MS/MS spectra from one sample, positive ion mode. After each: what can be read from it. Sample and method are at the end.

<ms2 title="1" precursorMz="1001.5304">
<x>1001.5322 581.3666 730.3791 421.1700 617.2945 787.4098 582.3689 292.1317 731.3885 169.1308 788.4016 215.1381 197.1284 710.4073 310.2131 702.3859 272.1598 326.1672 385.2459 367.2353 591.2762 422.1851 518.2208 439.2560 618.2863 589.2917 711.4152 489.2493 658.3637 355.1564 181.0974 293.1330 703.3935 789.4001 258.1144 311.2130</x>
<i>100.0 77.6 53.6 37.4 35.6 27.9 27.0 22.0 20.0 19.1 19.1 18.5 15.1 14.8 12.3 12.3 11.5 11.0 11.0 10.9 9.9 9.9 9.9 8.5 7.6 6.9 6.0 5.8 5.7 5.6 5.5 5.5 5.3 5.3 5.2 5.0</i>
<ion>"precursor" "" "" "" "" "" "" "" "" "" "" "C10H19N2O3+" "C10H17N2O2+" "" "" "" "" "" "" "" "" "" "" "" "" "" "" "" "" "" "C9H13N2O2+" "" "" "" "" ""</ion>
</ms2>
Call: Ion C47H73N10O14+, likely [M+H]+ of C47H72N10O14; structure open. Retention time: 4.2 min.
Chance of each structure for C47H72N10O14 [M+H]+: CC(C)CC(NC(=O)C(NC(=O)C1CCCN1C(=O)C(CCC(=O)O)NC(=O)C(CCC(N)=O)NC(=O)C(N)Cc1ccc(O)cc1)C(C)C)C(=O)NCC(=O)N1CCCC1C(=O)NC(C(=O)O)C(C)C: 0.17; not listed: 0.83

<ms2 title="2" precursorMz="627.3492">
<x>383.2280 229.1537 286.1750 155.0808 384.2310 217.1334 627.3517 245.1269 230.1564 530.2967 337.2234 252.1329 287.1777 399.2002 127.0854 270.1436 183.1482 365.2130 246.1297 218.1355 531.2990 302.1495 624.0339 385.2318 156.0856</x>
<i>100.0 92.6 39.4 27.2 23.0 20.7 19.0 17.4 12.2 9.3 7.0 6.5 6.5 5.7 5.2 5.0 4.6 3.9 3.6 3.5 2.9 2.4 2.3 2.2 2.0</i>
<ion>"" "C11H21N2O3+" "C13H24N3O4+" "C7H11N2O2+" "" "C13H17N2O+" "precursor" "C14H17N2O2+" "" "C27H40N5O6+" "" "C12H18N3O3+" "" "C21H27N4O4+" "C6H11N2O+" "C12H20N3O4+" "C10H19N2O+" "" "" "" "" "" "" "" ""</ion>
</ms2>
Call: Likely Isoleucine, L-prolyl-phenylalanyl-prolylglycyl-prolyl-, CCC(C)C(NC(=O)C1CCCN1C(=O)CNC(=O)C1CCCN1C(=O)C(Cc1ccccc1)NC(=O)C1CCCN1)C(=O)O or a close isomer (C32H46N6O7, [M+H]+). Likely class: Polypeptides. Retention time: 4.3 min.
Chance of each structure for C32H46N6O7 [M+H]+: Isoleucine, L-prolyl-phenylalanyl-prolylglycyl-prolyl-, CCC(C)C(NC(=O)C1CCCN1C(=O)CNC(=O)C1CCCN1C(=O)C(Cc1ccccc1)NC(=O)C1CCCN1)C(=O)O: 0.71; CC(C)CC(NC(=O)C1CCCN1C(=O)CNC(=O)C1CCCN1C(=O)C(Cc1ccccc1)NC(=O)C1CCCN1)C(=O)O (in silico): 0.03; not listed: 0.26

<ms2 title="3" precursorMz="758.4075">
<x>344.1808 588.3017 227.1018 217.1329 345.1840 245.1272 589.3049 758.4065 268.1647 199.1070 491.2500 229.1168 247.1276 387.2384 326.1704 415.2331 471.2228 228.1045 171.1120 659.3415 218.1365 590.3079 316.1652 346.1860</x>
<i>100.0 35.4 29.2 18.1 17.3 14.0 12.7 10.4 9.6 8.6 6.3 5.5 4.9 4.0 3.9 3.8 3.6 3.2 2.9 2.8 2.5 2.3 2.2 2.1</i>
<ion>"" "" "" "C13H17N2O+" "" "C14H17N2O2+" "" "precursor" "C13H22N3O3+" "C9H15N2O3+" "" "" "" "" "" "" "" "" "" "" "" "" "" ""</ion>
</ms2>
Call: Ion C37H56N7O10+, likely [M+H]+ of C37H55N7O10; structure open. Likely class: Carboxylic acids and derivatives. Retention time: 4.3 min.
Chance of each structure for C37H55N7O10 [M+H]+: CC(NC(=O)C(N)C(C)C)C(=O)N1CCCC1C(=O)NC(Cc1ccccc1)C(=O)N1CCCC1C(=O)NC(CCC(=O)O)C(=O)NC(C(=O)O)C(C)C (in silico): 0.22; not listed: 0.78

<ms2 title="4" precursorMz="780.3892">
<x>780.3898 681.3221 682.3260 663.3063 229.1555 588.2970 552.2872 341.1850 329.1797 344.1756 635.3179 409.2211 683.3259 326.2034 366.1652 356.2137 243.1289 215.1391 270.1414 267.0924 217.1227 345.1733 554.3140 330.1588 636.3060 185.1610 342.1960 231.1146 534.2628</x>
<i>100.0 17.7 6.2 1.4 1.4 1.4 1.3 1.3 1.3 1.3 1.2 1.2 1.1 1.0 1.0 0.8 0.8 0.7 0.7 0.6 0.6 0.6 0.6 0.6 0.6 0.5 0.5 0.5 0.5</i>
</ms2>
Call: Ion C37H55N7NaO10+, likely [M+Na]+ of C37H55N7O10; structure open. Likely class: Carboxylic acids and derivatives. This ion alone may not settle the call. Retention time: 4.3 min.

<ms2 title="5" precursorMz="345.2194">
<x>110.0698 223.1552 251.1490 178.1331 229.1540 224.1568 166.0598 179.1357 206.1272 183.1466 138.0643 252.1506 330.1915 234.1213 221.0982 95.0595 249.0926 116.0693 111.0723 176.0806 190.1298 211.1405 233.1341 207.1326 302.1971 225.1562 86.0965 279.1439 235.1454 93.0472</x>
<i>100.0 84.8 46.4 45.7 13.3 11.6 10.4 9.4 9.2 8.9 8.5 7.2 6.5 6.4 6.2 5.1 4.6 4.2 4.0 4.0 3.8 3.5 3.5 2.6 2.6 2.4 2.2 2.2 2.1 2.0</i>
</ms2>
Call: Probably not a sample metabolite as such: magnesium adduct ion, MgC13H34N2O5Na+. Retention time: 4.4 min.

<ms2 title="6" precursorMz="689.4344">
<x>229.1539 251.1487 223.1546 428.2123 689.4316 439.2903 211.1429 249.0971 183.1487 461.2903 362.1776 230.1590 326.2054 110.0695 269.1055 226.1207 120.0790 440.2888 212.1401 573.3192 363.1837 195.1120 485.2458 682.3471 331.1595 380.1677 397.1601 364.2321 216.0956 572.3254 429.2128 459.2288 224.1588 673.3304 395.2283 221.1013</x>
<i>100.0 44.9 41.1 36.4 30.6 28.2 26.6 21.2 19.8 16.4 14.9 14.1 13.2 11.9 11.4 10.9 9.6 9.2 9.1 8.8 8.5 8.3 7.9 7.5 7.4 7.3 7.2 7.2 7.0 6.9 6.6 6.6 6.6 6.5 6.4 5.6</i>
<ion>"C11H21N2O3+" "" "" "" "precursor" "" "C11H19N2O2+" "" "C10H19N2O+" "" "" "" "" "C5H8N3+" "" "C15H16NO+" "C8H10N+" "" "" "" "" "C10H15N2O2+" "" "" "" "" "C23H25O6+" "" "" "C31H46N3O7+" "" "" "" "" "" ""</ion>
</ms2>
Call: Tentatively CC(C)CC(N)C(=O)NC(Cc1cnc[nH]1)C(=O)NC(CC(C)C)C(=O)N1CCCC1C(=O)NC(CC(C)C)C(=O)N1CCCC1C(=O)O or a related isomer (C34H56N8O7, [M+H]+). Retention time: 4.4 min.
Chance of each structure for C34H56N8O7 [M+H]+: CC(C)CC(N)C(=O)NC(Cc1cnc[nH]1)C(=O)NC(CC(C)C)C(=O)N1CCCC1C(=O)NC(CC(C)C)C(=O)N1CCCC1C(=O)O: 0.07; CC(C)CC(NC(=O)C1CCCN1C(=O)C(CC(C)C)NC(=O)C1CCCN1C(=O)C(CC(C)C)NC(=O)C(N)Cc1cnc[nH]1)C(=O)O: 0.04; not listed: 0.89

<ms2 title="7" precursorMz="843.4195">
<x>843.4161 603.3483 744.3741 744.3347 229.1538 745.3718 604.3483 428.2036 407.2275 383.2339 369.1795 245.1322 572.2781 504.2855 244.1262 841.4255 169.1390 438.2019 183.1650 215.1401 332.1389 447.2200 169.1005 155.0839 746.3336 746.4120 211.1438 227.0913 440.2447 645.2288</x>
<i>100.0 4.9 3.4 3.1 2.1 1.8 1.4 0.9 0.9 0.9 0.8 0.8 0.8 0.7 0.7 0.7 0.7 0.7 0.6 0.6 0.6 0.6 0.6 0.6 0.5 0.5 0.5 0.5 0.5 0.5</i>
<ion>"precursor" "" "" "" "" "" "" "" "" "" "" "" "" "" "" "" "" "" "" "" "" "" "C13H13+" "C12H11+" "" "" "" "" "" ""</ion>
</ms2>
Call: Ion C38H60N8NaO12+, likely [M+Na]+ of C38H60N8O12; structure open. This ion alone may not settle the call. Retention time: 4.5 min.

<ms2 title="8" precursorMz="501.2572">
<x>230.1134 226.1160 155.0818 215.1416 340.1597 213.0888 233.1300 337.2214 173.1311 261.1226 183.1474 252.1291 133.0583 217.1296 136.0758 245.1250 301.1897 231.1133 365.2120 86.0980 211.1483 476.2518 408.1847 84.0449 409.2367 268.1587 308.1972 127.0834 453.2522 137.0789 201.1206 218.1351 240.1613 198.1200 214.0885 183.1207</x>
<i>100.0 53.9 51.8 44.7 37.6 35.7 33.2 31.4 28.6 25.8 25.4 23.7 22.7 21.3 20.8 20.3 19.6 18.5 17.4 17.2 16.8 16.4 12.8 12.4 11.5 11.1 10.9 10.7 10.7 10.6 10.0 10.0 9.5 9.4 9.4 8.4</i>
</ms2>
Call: Mass differences fit CH4S to 453.2522. Low-mass fragments fit 84.0449 C4H6NO+. Retention time: 4.5 min.

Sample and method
Species: Staphylococcus aureus
MS platform: impact
Study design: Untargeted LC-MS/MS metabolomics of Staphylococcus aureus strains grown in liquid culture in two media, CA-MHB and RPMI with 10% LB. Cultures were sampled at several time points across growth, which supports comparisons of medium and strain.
Time: 1.50 h
Strain: D592
Method: positive polarity, MS2
Medium: RPMI + 10% LB
Study: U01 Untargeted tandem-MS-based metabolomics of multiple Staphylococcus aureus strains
